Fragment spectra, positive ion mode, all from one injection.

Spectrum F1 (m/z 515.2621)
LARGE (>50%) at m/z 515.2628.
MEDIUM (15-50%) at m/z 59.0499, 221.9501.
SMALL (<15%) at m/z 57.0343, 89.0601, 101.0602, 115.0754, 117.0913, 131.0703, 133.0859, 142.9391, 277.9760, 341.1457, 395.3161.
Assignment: Low-mass fragments fit 131.0703 C6H11O3+, 117.0913 C6H13O2+, 115.0754 C6H11O2+, 101.0602 C5H9O2+, 89.0601 C4H9O2+. Elutes at 27.0 min.

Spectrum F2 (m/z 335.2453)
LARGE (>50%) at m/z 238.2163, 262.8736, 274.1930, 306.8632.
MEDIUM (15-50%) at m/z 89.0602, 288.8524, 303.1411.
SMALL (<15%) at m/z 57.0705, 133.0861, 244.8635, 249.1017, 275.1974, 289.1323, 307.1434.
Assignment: Low-mass fragments fit 133.0861 C6H13O3+, 89.0602 C4H9O2+, 57.0705 C4H9+. Elutes at 26.5 min.

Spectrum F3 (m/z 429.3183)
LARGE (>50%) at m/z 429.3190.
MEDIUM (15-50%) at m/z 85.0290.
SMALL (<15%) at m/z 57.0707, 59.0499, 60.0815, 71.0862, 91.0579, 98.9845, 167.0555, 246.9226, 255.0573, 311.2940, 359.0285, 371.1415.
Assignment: Low-mass fragments fit 85.0290 C4H5O2+, 71.0862 C5H11+, 60.0815 C3H10N+. Elutes at 26.8 min.

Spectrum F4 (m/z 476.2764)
LARGE (>50%) at m/z 313.2739 [C19H37O3+ (C2H7NNaO4P lost)], 335.2579, 433.2327 [C19H39NaO7P+ (C2H5N lost)].
MEDIUM (15-50%) at m/z 57.0707 [C4H9+], 89.0602 [C4H9O2+], 93.0698 [C7H9+], 95.0854 [C7H11+], 120.9661, 164.0087 [C2H8NNaO4P+], 396.2308, 397.2277, 414.2402 [C19H38NNaO5P+ (C2H6O2 lost)], 415.2370, 429.2818.
Assignment: Tentatively the lipid LPE 16:0 (C21H44NO7P, [M+Na]+). Elutes at 26.7 min.

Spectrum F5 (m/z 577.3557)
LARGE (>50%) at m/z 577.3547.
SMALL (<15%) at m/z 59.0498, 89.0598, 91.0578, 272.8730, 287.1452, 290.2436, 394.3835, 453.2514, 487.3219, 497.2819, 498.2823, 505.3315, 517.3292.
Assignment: Low-mass fragments fit 89.0598 C4H9O2+, 59.0498 C3H7O+. Elutes at 26.5 min.

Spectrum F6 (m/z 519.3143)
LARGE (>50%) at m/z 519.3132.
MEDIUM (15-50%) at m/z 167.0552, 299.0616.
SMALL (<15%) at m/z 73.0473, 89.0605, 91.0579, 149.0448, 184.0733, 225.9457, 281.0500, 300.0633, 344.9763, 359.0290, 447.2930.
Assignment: Low-mass fragments fit 149.0448 C5H9O5+, 89.0605 C4H9O2+. Elutes at 26.5 min.

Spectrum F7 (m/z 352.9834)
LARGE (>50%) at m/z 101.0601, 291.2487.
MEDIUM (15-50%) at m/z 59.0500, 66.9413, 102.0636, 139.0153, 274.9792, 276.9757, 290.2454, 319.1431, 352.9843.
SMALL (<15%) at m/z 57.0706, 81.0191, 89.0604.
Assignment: Low-mass fragments fit 101.0601 C5H9O2+, 89.0604 C4H9O2+. Elutes at 27.0 min.

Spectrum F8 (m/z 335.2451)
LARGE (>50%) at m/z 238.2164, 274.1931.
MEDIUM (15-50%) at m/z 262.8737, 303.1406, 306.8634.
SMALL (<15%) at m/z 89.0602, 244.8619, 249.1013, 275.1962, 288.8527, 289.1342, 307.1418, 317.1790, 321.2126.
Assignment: Low-mass fragments fit 89.0602 C4H9O2+. Elutes at 26.9 min.

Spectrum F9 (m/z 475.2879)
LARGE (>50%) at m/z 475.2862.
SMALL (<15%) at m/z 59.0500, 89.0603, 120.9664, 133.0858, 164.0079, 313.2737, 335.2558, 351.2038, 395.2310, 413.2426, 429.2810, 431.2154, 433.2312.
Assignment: Low-mass fragments fit 89.0603 C4H9O2+. Elutes at 26.6 min.

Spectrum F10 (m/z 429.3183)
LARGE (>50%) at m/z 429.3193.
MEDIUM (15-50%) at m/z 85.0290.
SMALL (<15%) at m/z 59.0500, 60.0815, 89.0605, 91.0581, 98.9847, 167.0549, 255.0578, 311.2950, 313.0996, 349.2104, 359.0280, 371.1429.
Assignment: Low-mass fragments fit 89.0605 C4H9O2+, 85.0290 C4H5O2+. Elutes at 26.4 min.

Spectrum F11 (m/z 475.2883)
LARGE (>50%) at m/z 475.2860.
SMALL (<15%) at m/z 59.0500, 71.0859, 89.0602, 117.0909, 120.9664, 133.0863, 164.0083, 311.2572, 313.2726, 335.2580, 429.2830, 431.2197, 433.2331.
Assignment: Low-mass fragments fit 133.0863 C6H13O3+, 117.0909 C6H13O2+, 89.0602 C4H9O2+, 71.0859 C5H11+. Elutes at 26.2 min.

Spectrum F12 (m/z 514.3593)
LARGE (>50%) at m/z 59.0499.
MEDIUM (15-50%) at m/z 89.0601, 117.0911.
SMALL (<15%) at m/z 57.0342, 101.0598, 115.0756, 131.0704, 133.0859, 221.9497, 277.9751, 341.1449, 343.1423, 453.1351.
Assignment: Low-mass fragments fit 133.0859 C6H13O3+, 131.0704 C6H11O3+, 117.0911 C6H13O2+, 115.0756 C6H11O2+, 101.0598 C5H9O2+, 89.0601 C4H9O2+, 57.0342 C3H5O+. Elutes at 27.0 min.

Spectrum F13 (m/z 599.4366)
LARGE (>50%) at m/z 59.0499 [C3H7O+].
MEDIUM (15-50%) at m/z 101.0601 [C5H9O2+], 117.0914 [C6H13O2+].
SMALL (<15%) at m/z 57.0343 [C3H5O+], 89.0602 [C4H9O2+].
Assignment: [M+H]+ of C30H62O11; a weak lead is CC(O)COC(C)COC(C)COC(C)COC(C)COCC(C)OCC(C)OCC(C)OCC(C)OCC(C)O or something close to it. Class: Organooxygen compounds. Elutes at 26.7 min.
Candidates for C30H62O11 [M+H]+, with the chance of each: PPG (10), CC(O)COC(C)COC(C)COC(C)COC(C)COC(C)COC(C)COC(C)COC(C)COC(C)CO (0.30) | CC(O)COC(C)COC(C)COC(C)COC(C)COCC(C)OCC(C)OCC(C)OCC(C)OCC(C)O (0.13) | none of these (0.57)

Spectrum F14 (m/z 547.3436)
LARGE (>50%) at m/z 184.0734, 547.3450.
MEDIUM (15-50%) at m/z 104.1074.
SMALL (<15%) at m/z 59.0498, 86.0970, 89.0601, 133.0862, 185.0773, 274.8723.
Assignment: Low-mass fragments fit 104.1074 C5H14NO+, 89.0601 C4H9O2+, 86.0970 C5H12N+. Elutes at 26.4 min.

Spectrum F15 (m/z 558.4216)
LARGE (>50%) at m/z 59.0500 [C3H7O+].
MEDIUM (15-50%) at m/z 117.0913 [C6H13O2+].
SMALL (<15%) at m/z 57.0344 [C3H5O+], 89.0602 [C4H9O2+], 115.0757 [C6H11O2+], 175.1332 [C9H19O3+].
Assignment: Tentatively PPG (9), CC(O)COC(C)COC(C)COC(C)COC(C)COC(C)COC(C)COC(C)COC(C)CO (C27H56O10, [M+NH4]+). Class: Organooxygen compounds. Elutes at 26.5 min.
Candidates for C27H56O10 [M+NH4]+, with the chance of each: PPG (9), CC(O)COC(C)COC(C)COC(C)COC(C)COC(C)COC(C)COC(C)COC(C)CO (0.58) | none of these (0.42)

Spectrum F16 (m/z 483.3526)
LARGE (>50%) at m/z 59.0499 [C3H7O+].
MEDIUM (15-50%) at m/z 101.0601 [C5H9O2+], 117.0913 [C6H13O2+].
SMALL (<15%) at m/z 57.0343 [C3H5O+], 89.0602 [C4H9O2+], 133.0859 [C6H13O3+].
Assignment: [M+H]+ of C24H50O9; probably PPG (8), CC(O)COC(C)COC(C)COC(C)COC(C)COC(C)COC(C)COC(C)CO or a near isomer. Class: Organooxygen compounds. Elutes at 26.4 min.
Candidates for C24H50O9 [M+H]+, with the chance of each: PPG (8), CC(O)COC(C)COC(C)COC(C)COC(C)COC(C)COC(C)COC(C)CO (0.25) | CC(O)COC(C)COC(C)COC(C)COCC(C)OCC(C)OCC(C)OCC(C)O (0.12) | none of these (0.63)

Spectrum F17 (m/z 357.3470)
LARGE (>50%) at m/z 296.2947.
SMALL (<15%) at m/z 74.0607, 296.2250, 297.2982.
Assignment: Tentative composition C21H45N2O2+. Elutes at 27.0 min.

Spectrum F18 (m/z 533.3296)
LARGE (>50%) at m/z 533.3284 [precursor].
MEDIUM (15-50%) at m/z 453.2558.
SMALL (<15%) at m/z 57.0705 [C4H9+], 59.0498 [C3H7O+], 89.0603 [C4H9O2+], 104.1076 [C5H14NO+], 119.0856 [C9H11+], 133.0860 [C6H13O3+], 364.7804, 409.2276, 454.2579, 473.2661, 474.2646, 487.3260 [C22H43N6O6+ (CH2O2 lost)].
Assignment: Tentative composition C23H45N6O8+. The call may need more than this one scan. Elutes at 26.4 min.

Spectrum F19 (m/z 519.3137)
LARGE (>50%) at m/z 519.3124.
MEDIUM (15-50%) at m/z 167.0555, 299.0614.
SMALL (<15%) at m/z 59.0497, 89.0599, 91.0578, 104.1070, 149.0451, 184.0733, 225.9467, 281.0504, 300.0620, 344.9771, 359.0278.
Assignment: Reads as siloxane background ion. Elutes at 27.0 min.

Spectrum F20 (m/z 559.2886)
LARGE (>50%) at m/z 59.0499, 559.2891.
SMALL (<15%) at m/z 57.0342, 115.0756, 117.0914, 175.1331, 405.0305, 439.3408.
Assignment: Low-mass fragments fit 117.0914 C6H13O2+, 115.0756 C6H11O2+. Elutes at 27.0 min.

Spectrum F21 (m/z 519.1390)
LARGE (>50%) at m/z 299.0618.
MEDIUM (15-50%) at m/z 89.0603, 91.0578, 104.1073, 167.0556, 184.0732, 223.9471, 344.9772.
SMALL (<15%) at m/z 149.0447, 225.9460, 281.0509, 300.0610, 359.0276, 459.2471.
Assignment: Low-mass fragments fit 149.0447 C5H9O5+, 104.1073 C5H14NO+, 89.0603 C4H9O2+. Elutes at 26.3 min.

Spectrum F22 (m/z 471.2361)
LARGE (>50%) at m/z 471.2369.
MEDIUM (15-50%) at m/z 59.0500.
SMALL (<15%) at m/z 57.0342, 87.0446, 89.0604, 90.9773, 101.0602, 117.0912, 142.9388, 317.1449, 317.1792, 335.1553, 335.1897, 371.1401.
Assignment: Low-mass fragments fit 117.0912 C6H13O2+, 101.0602 C5H9O2+, 89.0604 C4H9O2+, 87.0446 C4H7O2+, 57.0342 C3H5O+. Elutes at 27.1 min.

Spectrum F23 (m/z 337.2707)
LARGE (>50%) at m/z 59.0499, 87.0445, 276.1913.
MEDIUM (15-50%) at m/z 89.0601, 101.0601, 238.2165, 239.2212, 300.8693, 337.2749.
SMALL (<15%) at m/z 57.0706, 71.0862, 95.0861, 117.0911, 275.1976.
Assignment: Low-mass fragments fit 117.0911 C6H13O2+, 101.0601 C5H9O2+, 95.0861 C7H11+, 89.0601 C4H9O2+, 87.0445 C4H7O2+, 71.0862 C5H11+. Elutes at 26.6 min.

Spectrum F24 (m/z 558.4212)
LARGE (>50%) at m/z 59.0499 [C3H7O+].
MEDIUM (15-50%) at m/z 117.0913 [C6H13O2+].
SMALL (<15%) at m/z 57.0342 [C3H5O+], 89.0601 [C4H9O2+], 115.0757 [C6H11O2+], 175.1333 [C9H19O3+].
Assignment: Tentatively PPG (9), CC(O)COC(C)COC(C)COC(C)COC(C)COC(C)COC(C)COC(C)COC(C)CO (C27H56O10, [M+NH4]+). Class: Organooxygen compounds. Elutes at 26.1 min.
Candidates for C27H56O10 [M+NH4]+, with the chance of each: PPG (9), CC(O)COC(C)COC(C)COC(C)COC(C)COC(C)COC(C)COC(C)COC(C)CO (0.58) | none of these (0.42)

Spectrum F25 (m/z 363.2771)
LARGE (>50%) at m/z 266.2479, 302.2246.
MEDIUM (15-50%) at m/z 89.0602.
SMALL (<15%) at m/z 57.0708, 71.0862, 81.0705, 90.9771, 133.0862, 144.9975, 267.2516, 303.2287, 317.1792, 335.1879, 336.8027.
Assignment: Low-mass fragments fit 133.0862 C6H13O3+, 89.0602 C4H9O2+, 81.0705 C6H9+, 71.0862 C5H11+. Elutes at 27.2 min.

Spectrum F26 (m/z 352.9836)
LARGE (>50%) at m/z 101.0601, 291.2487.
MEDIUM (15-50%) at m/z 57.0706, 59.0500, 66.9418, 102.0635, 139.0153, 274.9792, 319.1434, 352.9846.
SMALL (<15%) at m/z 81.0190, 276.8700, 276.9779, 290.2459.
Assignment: Low-mass fragments fit 101.0601 C5H9O2+. Elutes at 26.5 min.

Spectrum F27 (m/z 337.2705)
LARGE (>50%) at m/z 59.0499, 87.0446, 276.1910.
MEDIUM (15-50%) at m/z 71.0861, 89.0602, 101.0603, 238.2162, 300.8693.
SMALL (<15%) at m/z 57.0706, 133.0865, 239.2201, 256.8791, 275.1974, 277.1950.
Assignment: Low-mass fragments fit 133.0865 C6H13O3+, 101.0603 C5H9O2+, 89.0602 C4H9O2+, 87.0446 C4H7O2+, 71.0861 C5H11+. Elutes at 27.1 min.

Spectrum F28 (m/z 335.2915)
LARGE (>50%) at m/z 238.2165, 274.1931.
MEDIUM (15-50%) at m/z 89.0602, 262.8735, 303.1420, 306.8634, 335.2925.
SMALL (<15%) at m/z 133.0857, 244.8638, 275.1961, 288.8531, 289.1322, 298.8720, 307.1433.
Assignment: Low-mass fragments fit 89.0602 C4H9O2+. Elutes at 26.8 min.

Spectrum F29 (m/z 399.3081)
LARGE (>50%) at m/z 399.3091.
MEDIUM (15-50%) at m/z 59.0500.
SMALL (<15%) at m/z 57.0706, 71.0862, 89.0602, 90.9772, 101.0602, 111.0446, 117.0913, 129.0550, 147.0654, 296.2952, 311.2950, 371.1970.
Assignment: Low-mass fragments fit 147.0654 C6H11O4+, 129.0550 C6H9O3+, 117.0913 C6H13O2+, 111.0446 C6H7O2+, 101.0602 C5H9O2+, 89.0602 C4H9O2+, 71.0862 C5H11+. Elutes at 26.5 min.

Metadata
Source: Bathymodiolus gladius
Instrument: Q Exactive
Preparation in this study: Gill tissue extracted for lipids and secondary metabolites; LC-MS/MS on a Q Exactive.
Material: gill tissue
Title: Bathymodiolus comp
